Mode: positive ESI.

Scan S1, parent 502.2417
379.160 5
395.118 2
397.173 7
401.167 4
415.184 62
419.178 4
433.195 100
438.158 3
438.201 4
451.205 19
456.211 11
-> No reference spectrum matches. Candidate ion formulas, none certain: C20H41NO11P+, score 0.30. Elutes at 13.4 min.

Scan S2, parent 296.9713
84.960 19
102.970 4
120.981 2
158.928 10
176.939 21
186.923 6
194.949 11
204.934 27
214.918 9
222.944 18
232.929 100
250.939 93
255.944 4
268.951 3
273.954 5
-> Reads as inorganic or metal-containing ion. Elutes at 13.5 min.

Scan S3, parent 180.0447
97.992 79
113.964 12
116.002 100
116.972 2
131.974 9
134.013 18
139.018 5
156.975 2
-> Probably not a sample metabolite as such: calcium adduct ion, CaC6H10N3O+. Elutes at 13.5 min.

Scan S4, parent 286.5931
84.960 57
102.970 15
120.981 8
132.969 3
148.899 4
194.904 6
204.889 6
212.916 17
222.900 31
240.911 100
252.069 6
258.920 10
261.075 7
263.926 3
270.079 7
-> Reads as inorganic or metal-containing ion. Elutes at 13.5 min.

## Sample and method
Acquired on: Q Exactive
Sample: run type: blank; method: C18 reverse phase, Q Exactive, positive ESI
Data set: Lab ETNP 2017 and 2018
Repository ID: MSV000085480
